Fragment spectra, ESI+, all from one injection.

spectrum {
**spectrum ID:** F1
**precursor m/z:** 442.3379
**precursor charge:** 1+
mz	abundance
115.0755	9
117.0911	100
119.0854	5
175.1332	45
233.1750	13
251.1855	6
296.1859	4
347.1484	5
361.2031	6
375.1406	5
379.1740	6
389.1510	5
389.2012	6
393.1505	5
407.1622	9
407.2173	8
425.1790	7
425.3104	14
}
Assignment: Precursor loses NH3 to 425.3104. [M+NH4]+ of C21H44O8; best candidate, uncertain: PPG (7), CC(O)COC(C)COC(C)COC(C)COC(C)COC(C)COC(C)CO. Class: Organooxygen compounds. Confidence 0.70. Observed at 6.9 min.
Candidates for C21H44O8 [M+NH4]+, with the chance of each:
  PPG (7), CC(O)COC(C)COC(C)COC(C)COC(C)COC(C)COC(C)CO, p=0.70
  CC(O)COCC(C)OCC(C)OCC(C)OCC(C)OCC(C)OCC(C)O, p=0.04
  not listed, p=0.26

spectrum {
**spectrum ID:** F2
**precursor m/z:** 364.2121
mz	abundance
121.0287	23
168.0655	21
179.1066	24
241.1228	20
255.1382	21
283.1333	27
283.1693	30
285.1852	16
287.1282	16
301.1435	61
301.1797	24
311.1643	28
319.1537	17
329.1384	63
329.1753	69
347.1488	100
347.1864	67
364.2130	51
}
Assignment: Precursor loses NH3 to 347.1864, H2O + NH3 to 329.1753, C2H7N to 319.1537. The ion is C20H30NO5+. Confidence 1.00. Observed at 6.9 min.

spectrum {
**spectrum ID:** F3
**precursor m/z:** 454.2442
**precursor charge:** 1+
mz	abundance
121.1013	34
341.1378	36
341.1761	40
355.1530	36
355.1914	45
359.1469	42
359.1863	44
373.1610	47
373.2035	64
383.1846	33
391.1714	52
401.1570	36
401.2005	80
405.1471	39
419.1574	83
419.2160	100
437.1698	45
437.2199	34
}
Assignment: The ion is C23H36NO8+. This scan alone may not settle the call. Observed at 7.0 min.

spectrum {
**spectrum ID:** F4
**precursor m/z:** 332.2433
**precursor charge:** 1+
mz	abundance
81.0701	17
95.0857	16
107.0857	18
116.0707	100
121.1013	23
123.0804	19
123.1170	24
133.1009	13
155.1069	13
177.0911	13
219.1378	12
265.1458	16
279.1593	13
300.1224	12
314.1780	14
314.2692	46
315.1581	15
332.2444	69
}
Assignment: Tentative composition C17H34NO5+. Confidence 0.57. Observed at 7.0 min.

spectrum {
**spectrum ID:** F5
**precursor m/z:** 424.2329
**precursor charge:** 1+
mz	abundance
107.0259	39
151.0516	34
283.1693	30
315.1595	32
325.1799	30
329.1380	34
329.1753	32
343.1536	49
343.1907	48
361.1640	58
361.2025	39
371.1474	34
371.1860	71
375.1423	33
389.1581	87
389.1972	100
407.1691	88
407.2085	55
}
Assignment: Precursor loses H2O + NH3 to 389.1972. Likely formula C22H30O7 ([M+NH4]+, ion C22H34NO7+). Confidence 0.89. Observed at 7.0 min.

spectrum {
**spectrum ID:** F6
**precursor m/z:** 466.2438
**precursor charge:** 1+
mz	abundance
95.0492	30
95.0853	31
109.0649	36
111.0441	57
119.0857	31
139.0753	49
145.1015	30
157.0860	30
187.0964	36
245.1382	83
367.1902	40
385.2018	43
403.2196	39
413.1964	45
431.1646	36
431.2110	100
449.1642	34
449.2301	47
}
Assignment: Tentative composition C24H36NO8+. Confidence 0.81. Observed at 7.1 min.

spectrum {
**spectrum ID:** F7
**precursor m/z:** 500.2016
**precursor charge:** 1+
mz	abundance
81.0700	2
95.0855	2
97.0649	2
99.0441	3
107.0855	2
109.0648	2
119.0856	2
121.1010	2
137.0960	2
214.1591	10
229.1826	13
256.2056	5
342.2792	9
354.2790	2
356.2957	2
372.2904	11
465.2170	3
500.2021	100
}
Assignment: Fragments with one fitting formula: 109.0648 C7H9O+, 107.0855 C8H11+, 99.0441 C5H7O2+, 95.0855 C7H11+, 81.0700 C6H9+. Formula: undetermined. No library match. Observed at 7.1 min.

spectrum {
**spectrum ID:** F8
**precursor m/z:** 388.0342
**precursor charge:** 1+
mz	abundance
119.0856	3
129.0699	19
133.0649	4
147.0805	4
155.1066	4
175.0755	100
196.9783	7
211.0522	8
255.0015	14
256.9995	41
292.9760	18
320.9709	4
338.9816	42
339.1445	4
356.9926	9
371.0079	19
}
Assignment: Precursor loses NH3 to 371.0079. Fragments with one fitting formula: 129.0699 C10H9+. Formula: undetermined. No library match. Observed at 7.2 min.

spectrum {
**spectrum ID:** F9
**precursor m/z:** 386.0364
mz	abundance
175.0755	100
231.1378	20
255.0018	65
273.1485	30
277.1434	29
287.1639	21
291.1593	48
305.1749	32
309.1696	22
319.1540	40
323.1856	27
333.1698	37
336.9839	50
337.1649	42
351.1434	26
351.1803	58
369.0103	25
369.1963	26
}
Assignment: Precursor loses NH3 to 369.0103. Formula: undetermined. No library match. Observed at 7.2 min.

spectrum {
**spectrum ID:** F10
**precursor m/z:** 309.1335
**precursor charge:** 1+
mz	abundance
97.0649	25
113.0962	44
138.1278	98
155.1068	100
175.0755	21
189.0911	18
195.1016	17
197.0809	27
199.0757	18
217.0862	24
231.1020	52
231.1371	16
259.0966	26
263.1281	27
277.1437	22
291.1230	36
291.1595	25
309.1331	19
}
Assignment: Precursor loses H2O to 291.1230, CH2O2 to 263.1281. Likely formula C16H20O6 ([M+H]+, ion C16H21O6+). Confidence 0.84. Observed at 7.3 min.

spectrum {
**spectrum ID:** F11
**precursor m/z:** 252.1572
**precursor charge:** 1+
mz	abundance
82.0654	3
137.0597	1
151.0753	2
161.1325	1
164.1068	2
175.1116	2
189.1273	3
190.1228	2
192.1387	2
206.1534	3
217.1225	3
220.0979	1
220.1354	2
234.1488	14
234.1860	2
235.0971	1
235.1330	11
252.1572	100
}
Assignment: The ion is C12H23NNaO3+. This ion alone may not settle the call. Observed at 7.3 min.

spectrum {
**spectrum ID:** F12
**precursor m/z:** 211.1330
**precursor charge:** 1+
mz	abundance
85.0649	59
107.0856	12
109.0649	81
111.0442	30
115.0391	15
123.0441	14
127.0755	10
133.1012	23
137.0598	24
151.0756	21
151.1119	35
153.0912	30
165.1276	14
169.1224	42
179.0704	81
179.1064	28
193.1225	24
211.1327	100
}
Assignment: Precursor loses H2O to 193.1225, CH4O to 179.1064, C2H2O to 169.1224, C2H4O2 to 151.1119. Likely formula C12H18O3 ([M+H]+, ion C12H19O3+). Confidence 0.88. Observed at 7.3 min.

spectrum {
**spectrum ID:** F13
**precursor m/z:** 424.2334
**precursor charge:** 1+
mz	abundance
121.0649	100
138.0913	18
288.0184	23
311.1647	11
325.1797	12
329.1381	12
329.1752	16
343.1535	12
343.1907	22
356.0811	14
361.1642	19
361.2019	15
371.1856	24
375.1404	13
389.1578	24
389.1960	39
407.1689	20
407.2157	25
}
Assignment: Precursor loses H2O + NH3 to 389.1960. Likely formula C22H30O7 ([M+NH4]+, ion C22H34NO7+). Confidence 0.82. Observed at 7.4 min.
Candidates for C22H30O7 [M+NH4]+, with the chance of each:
  Enanderianin C, C=C1C(=O)C23CC1CCC2C12COC3(O)C(O)C1C(C)(COC(C)=O)CCC2O, p=0.20
  Longikaurin B, C=C1C(=O)C23C(O)C1CCC2C12CCCC(C)(COC(C)=O)C1C(O)C3(O)OC2, p=0.16
  C=C1C(=O)C23CC1CCC2C12CCC(O)C(C)(COC(C)=O)C1C(O)C3(O)OC2, p=0.06
  C=C1C(=O)C23C(OC(C)=O)C1CCC2C12COC3(O)C(O)C1C(C)(C)CCC2O, p=0.03
  not listed, p=0.55

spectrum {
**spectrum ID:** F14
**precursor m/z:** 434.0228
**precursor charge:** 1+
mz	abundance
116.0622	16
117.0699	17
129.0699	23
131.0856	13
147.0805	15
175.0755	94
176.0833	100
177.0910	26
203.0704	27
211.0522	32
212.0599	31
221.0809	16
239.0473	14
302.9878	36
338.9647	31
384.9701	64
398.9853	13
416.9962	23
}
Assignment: Precursor loses NH3 to 416.9962, H2O + NH3 to 398.9853. Fragments with one fitting formula: 131.0856 C10H11+, 129.0699 C10H9+, 117.0699 C9H9+. Tentative formulas, best first: C17H18Cl2NO6S+ 0.40. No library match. Observed at 7.4 min.

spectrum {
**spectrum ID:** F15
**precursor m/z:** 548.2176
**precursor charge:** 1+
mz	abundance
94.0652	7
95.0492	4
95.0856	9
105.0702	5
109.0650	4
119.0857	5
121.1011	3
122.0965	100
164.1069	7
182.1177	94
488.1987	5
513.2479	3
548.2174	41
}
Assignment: Fragments with one fitting formula: 164.1069 C10H14NO+, 122.0965 C8H12N+, 95.0856 C7H11+, 94.0652 C6H8N+. Tentative formulas, best first: C20H38NO16+ 0.36. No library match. Observed at 7.4 min.

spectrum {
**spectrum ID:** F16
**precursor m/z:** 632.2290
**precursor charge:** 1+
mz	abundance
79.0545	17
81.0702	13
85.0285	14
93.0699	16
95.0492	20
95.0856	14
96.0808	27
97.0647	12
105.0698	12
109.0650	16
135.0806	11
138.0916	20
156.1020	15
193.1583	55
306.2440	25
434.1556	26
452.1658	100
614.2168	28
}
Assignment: Precursor loses C6H12O6 to 452.1658. Fragments with one fitting formula: 138.0916 C8H12NO+, 96.0808 C6H10N+, 95.0492 C6H7O+, 93.0699 C7H9+, 79.0545 C6H7+. Formula: undetermined. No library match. Observed at 7.4 min.

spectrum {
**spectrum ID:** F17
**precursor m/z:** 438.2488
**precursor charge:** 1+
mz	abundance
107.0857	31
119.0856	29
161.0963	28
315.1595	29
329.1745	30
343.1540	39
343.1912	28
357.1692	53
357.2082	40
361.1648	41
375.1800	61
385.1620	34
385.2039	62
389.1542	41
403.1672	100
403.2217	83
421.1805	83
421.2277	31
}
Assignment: Likely formula C23H32O7 ([M+NH4]+, ion C23H36NO7+). Confidence 0.92. Observed at 7.5 min.

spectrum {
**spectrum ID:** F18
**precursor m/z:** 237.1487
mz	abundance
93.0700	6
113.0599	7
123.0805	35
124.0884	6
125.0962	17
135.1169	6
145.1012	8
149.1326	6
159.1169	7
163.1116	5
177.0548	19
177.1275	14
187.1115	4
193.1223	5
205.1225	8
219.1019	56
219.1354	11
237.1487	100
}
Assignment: Precursor loses CH4O to 205.1225, C2H4O2 to 177.1275. Likely formula C14H20O3 ([M+H]+, ion C14H21O3+). Confidence 0.90. Observed at 7.5 min.

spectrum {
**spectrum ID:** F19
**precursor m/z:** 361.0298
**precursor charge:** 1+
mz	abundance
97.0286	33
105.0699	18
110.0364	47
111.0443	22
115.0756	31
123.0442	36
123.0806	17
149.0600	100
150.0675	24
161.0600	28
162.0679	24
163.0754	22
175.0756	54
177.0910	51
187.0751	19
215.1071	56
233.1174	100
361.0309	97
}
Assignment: Fragments with one fitting formula: 123.0442 C7H7O2+, 115.0756 C6H11O2+, 111.0443 C6H7O2+, 105.0699 C8H9+, 97.0286 C5H5O2+. Formula: undetermined. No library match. Observed at 7.6 min.

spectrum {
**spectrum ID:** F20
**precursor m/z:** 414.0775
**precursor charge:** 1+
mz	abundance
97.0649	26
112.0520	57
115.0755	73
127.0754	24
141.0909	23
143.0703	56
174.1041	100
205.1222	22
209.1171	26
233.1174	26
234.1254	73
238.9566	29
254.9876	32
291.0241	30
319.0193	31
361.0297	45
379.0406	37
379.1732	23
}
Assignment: Precursor loses H2O + NH3 to 379.0406. Fragments with one fitting formula: 143.0703 C7H11O3+, 141.0909 C8H13O2+, 127.0754 C7H11O2+, 115.0755 C6H11O2+, 97.0649 C6H9O+. Tentative formulas, best first: C18H21ClNO6S+ 0.15. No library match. Observed at 7.6 min.

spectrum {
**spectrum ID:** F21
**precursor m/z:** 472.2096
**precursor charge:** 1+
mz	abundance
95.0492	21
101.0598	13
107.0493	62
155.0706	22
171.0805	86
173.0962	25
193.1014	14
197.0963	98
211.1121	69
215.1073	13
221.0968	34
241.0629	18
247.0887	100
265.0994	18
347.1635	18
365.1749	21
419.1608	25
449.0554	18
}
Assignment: Tentative composition C23H35ClNO7+. Confidence 0.65. Observed at 7.6 min.

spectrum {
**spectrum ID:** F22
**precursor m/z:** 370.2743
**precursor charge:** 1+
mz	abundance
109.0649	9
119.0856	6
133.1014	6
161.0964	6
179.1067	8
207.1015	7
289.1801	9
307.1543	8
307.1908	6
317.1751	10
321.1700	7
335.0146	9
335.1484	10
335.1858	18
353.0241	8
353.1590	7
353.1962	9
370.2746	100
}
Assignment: Fragments with one fitting formula: 133.1014 C10H13+, 119.0856 C9H11+, 109.0649 C7H9O+. Formula: undetermined. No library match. Observed at 7.6 min.

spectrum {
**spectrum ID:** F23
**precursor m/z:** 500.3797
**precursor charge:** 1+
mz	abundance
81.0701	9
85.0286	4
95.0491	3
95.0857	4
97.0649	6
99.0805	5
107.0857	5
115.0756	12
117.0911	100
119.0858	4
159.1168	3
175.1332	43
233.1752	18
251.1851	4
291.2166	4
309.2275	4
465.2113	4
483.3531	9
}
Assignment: Likely PPG (8), CC(O)COC(C)COC(C)COC(C)COC(C)COC(C)COC(C)COC(C)CO (C24H50O9, [M+NH4]+). Class: Organooxygen compounds. Confidence 0.74. Observed at 7.6 min.
Candidates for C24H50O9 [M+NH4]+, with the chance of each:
  PPG (8), CC(O)COC(C)COC(C)COC(C)COC(C)COC(C)COC(C)COC(C)CO, p=0.74
  OCCCOCCCOCCCOCCCOCCCOCCCOCCCOCCCO, p=0.05
  CC(O)COC(C)COC(C)COC(C)COCC(C)OCC(C)OCC(C)OCC(C)O, p=0.04
  not listed, p=0.17

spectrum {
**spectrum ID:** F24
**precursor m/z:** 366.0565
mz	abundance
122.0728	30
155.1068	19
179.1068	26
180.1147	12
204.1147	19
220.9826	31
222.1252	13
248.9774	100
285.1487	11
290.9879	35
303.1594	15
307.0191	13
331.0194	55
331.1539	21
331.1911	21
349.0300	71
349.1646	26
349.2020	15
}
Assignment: Precursor loses NH3 to 349.0300, H2O + NH3 to 331.0194. Fragments with one fitting formula: 155.1068 C9H15O2+. Tentative formulas, best first: C17H17ClNO4S+ 0.42; C10H18NNaO10P+ 0.31. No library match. Observed at 7.6 min.

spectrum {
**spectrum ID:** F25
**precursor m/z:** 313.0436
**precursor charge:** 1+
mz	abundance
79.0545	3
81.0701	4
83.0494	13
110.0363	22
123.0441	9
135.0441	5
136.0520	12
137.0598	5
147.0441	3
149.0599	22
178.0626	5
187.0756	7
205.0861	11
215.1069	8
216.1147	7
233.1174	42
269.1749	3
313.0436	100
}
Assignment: Fragments with one fitting formula: 123.0441 C7H7O2+, 83.0494 C5H7O+, 81.0701 C6H9+, 79.0545 C6H7+. Tentative formulas, best first: C14H18BrO3+ 0.28. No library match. Observed at 7.6 min.

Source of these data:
Source given for the study: Ocean Environmental Samples
Mass spectrometer: Q Exactive
This injection: method: Q Exactive LC-MS
Title: 220420 PlumesBlooms EnvMetabOrbi
Repository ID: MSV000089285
